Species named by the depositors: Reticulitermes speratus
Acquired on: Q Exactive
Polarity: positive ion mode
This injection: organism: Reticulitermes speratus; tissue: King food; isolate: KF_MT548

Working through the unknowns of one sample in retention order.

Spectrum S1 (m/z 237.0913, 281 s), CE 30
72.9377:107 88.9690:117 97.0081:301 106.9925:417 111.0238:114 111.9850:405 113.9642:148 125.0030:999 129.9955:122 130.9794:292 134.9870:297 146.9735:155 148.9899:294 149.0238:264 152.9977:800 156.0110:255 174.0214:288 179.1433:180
Unknown. The spectrum may be mixed.

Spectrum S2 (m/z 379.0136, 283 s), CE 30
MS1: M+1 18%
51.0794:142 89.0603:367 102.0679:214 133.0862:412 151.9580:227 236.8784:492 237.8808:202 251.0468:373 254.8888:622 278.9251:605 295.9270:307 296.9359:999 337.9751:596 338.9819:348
Likely inorganic or metal-containing ion. Confidence 0.80.

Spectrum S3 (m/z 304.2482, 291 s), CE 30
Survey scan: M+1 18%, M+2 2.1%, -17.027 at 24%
55.0550:11 69.0707:281[C5H9+] 70.0742:15 71.0499:25 83.0862:11 111.1174:999[C8H15+] 112.1206:86 199.1696:71[C12H23O2+] 200.1728:11
[M+NH4]+ of C16H30O4, probably 2,2,4-Trimethyl-1,3-pentadienol diisobutyrate, CC(C)C(=O)OCC(C)(C)C(OC(=O)C(C)C)C(C)C. Confidence 0.87.
Possible structures for C16H30O4 [M+NH4]+ (probability): 0.87 2,2,4-Trimethyl-1,3-pentadienol diisobutyrate, CC(C)C(=O)OCC(C)(C)C(OC(=O)C(C)C)C(C)C | 0.04 (3-butanoyloxy-2,2,4-trimethylpentyl) butanoate, CCCC(=O)OCC(C)(C)C(OC(=O)CCC)C(C)C | 0.09 not listed

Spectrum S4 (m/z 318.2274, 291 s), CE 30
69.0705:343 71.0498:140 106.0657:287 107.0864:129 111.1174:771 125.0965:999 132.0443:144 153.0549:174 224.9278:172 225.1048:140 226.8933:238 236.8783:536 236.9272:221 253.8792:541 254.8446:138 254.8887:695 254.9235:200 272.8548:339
Ion formula C16H32NO5+; adduct and structure open. Much of the strong signal is not assigned to this ion. The spectrum may be mixed.

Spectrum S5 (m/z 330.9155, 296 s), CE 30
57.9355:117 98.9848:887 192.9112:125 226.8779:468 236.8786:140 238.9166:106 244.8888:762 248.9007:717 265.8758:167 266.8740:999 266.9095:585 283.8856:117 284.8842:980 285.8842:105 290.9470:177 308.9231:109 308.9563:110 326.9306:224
Likely inorganic or metal-containing ion. Confidence 0.80.

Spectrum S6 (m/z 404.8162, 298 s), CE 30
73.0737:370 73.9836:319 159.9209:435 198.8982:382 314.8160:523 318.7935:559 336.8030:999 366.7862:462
Likely inorganic or metal-containing ion. Confidence 0.65.

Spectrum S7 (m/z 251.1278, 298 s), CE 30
55.0550:83[C4H7+] 57.0707:145[C4H9+] 59.0501:999[C3H7O+] 97.0080:166 98.9850:79 101.0604:185[C5H9O2+] 101.0967:183[C6H13O+] 106.9927:269 121.0290:190[C7H5O2+] 125.0030:711 135.9455:65 149.0240:94[C8H5O3+] 149.0601:314[C9H9O2+] 164.0838:772[C10H12O2+•] 165.0878:78 167.0551:236 224.0917:71 233.1928:113
Likely formula C14H18O4 ([M+H]+, ion C14H19O4+). Confidence 0.75. The spectrum may be mixed.
Possible structures for C14H18O4 [M+H]+ (probability): 0.15 Dipropyl phthalate, CCCOC(=O)c1ccccc1C(=O)OCCC | 0.85 not listed

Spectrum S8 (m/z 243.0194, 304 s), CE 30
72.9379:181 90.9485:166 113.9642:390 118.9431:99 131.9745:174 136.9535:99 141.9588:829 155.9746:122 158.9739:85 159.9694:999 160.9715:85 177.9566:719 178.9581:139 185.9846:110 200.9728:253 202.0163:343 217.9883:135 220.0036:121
Likely inorganic or metal-containing ion. Confidence 0.80.

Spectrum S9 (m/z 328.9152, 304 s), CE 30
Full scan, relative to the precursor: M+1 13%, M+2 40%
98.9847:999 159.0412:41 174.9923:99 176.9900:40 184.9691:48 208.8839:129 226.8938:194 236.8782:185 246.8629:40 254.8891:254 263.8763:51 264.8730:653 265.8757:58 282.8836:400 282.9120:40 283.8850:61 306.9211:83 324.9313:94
Likely inorganic or metal-containing ion. Confidence 0.80.

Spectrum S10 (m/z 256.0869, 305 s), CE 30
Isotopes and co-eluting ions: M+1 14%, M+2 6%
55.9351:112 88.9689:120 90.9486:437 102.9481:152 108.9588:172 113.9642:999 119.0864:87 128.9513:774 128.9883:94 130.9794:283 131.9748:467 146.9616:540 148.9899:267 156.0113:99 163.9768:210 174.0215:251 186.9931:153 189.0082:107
Reads as iron adduct ion (FeC10H20N2O2+). Confidence 0.95.

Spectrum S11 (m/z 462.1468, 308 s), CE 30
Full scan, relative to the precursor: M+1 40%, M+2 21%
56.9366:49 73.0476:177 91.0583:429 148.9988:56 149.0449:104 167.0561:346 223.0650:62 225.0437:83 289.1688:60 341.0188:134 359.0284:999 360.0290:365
Likely siloxane background ion. Confidence 0.95.

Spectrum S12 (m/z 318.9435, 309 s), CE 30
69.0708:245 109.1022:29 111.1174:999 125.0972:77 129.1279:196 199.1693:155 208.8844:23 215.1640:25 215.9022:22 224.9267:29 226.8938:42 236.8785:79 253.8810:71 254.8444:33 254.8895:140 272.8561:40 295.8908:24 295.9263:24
No confident match or formula. The spectrum may be mixed.

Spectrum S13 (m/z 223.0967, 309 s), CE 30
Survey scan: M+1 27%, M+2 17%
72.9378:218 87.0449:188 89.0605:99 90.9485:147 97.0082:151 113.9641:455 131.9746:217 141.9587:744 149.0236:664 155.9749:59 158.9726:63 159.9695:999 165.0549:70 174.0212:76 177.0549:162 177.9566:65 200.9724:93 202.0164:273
Ion formula C12H15O4+; adduct and structure open. Much of the strong signal is not assigned to this ion.

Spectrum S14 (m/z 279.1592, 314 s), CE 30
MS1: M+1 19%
57.0708:82[C4H9+] 135.9454:23 149.0237:999[C8H5O3+] 150.0270:85 153.9562:25 167.0344:20 179.0008:23 191.0707:33 209.0811:47[C11H13O4+ loss of C5H10]
[M+H]+ of C16H22O4; a weak lead is Dibutyl phthalate, CCCCOC(=O)c1ccccc1C(=O)OCCCC or something close to it. Likely class: Benzene and substituted derivatives. Confidence 0.55.
Possible structures for C16H22O4 [M+H]+ (probability): 0.55 Dibutyl phthalate, CCCCOC(=O)c1ccccc1C(=O)OCCCC | 0.11 Diisobutyl phthalate, CC(C)COC(=O)c1ccccc1C(=O)OCC(C)C | 0.34 not listed

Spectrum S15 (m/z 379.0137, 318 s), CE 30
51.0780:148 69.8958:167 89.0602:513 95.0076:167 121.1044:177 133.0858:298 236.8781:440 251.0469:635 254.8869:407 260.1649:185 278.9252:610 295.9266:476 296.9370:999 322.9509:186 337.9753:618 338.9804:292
Likely inorganic or metal-containing ion. Confidence 0.80.

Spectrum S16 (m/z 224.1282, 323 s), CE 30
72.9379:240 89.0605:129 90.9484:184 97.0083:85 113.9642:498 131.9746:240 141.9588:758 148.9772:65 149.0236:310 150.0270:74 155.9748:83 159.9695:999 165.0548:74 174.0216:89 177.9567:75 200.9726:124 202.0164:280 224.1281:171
Tentative composition C12H18NO3+. The call may need more than this one scan. Much of the strong signal is not assigned to this ion. The spectrum may be mixed.

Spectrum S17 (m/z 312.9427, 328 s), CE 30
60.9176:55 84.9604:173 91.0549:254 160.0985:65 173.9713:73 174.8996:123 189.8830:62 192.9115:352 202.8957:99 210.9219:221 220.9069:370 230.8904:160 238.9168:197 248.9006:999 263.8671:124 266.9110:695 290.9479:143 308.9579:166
Likely inorganic or metal-containing ion. Confidence 0.80.

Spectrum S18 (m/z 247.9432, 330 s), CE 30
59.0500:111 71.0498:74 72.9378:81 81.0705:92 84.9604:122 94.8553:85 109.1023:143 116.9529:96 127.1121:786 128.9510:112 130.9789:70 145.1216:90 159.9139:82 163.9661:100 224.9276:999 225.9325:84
Reads as iron adduct ion (FeC6H8O5S+). Confidence 0.69.

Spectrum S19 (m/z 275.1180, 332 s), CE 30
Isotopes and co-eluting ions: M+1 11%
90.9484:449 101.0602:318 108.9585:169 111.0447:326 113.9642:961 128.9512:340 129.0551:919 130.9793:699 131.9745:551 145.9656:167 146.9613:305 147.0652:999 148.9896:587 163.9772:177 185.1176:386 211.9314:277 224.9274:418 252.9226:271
Reads as iron adduct ion (FeC11H25NO3+). Confidence 0.91.

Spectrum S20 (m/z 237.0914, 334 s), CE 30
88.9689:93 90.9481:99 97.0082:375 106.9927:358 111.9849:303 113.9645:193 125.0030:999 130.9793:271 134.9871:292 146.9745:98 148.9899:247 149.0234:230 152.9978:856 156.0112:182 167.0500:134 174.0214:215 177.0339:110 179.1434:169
Unassigned. The spectrum may be mixed.

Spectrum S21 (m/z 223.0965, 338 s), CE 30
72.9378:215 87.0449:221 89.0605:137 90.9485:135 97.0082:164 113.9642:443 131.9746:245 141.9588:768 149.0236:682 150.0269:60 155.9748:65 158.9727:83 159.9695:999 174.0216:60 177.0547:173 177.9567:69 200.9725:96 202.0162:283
Ion formula C12H15O4+; adduct and structure open. Much of the strong signal is not assigned to this ion. The spectrum may be mixed.

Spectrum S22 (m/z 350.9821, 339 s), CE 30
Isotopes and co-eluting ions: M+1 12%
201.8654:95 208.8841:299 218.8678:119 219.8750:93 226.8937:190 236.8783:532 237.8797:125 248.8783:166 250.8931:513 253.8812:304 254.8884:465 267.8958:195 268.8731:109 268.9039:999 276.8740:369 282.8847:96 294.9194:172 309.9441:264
Likely inorganic or metal-containing ion. Confidence 0.80.

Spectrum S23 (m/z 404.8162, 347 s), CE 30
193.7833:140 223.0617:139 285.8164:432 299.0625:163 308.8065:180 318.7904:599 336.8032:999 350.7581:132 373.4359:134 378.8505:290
Likely inorganic or metal-containing ion. Confidence 0.80.

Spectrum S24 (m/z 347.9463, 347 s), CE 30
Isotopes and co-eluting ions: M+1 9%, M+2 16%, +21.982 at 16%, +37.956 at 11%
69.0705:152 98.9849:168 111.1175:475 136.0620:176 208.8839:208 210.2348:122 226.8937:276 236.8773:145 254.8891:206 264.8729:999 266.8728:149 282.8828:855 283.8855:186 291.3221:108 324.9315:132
Likely inorganic or metal-containing ion. Confidence 0.80.

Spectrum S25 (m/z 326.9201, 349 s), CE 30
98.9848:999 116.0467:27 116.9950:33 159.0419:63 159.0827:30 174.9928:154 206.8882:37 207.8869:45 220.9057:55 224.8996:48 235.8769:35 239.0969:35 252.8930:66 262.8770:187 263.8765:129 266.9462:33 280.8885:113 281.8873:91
Likely inorganic or metal-containing ion. Confidence 0.80. The spectrum may be mixed.
